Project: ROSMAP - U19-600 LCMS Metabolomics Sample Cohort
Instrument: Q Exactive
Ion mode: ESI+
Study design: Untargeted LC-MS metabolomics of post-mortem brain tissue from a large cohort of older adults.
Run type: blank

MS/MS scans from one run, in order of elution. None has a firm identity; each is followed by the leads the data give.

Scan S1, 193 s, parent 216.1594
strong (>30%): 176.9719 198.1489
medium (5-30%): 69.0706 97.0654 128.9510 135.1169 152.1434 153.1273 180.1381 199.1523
C11H22NO3+; most likely C11H21NO3 as [M+H]+. No structure assigned.
Peak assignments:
  69.0706 C5H9+
  97.0654 C6H9O+
  135.1169 C10H15+ (CH7NO3 lost)
  152.1434 C10H18N+ (CH2O2 + H2O lost)
  153.1273 C10H17O+ (CH5NO2 lost)
  180.1381 C11H18NO+ (2 H2O lost)
  198.1489 C11H20NO2+ (H2O lost)
Structure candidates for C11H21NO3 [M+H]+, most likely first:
  11-amino-11-oxoundecanoic acid, NC(=O)CCCCCCCCCC(=O)O (in silico) (0.17)
  other (0.83)

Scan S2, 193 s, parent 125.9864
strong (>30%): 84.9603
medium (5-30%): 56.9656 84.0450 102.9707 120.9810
Probably not a sample metabolite as such: calcium adduct ion, CaC3H4NO2+.

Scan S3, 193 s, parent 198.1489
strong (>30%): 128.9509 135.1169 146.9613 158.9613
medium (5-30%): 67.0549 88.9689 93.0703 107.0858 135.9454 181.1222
Tentative composition C11H20NO2+. Some main peaks are unassigned, so the spectrum may be mixed.

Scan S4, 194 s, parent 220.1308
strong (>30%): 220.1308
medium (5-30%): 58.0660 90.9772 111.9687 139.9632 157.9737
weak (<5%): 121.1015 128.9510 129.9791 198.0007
Tentative composition C11H19NNaO2+. Another ion of the same compound would help confirm this.

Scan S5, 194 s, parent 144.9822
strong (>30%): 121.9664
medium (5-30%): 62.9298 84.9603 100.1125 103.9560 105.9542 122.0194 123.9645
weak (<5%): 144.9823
Likely inorganic or metal-containing ion.

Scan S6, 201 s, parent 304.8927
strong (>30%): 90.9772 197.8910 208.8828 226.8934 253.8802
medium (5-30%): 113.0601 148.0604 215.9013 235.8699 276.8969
Likely inorganic or metal-containing ion.

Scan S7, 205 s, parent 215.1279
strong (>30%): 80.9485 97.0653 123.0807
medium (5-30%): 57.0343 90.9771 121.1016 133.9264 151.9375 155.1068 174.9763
C11H19O4+; most likely C11H18O4 as [M+H]+. No structure assigned.
Peak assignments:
  57.0343 C3H5O+
  97.0653 C6H9O+
  121.1016 C9H13+ (C2H6O4 lost)
  123.0807 C8H11O+ (C3H8O3 lost)
  155.1068 C9H15O2+ (C2H4O2 lost)
Structure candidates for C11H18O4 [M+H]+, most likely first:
  COC1OC2(C)CC3CCCCC31OO2 (0.13)
  other (0.87)

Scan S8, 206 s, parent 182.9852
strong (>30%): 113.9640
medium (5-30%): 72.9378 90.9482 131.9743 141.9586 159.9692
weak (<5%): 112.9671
Likely inorganic or metal-containing ion.
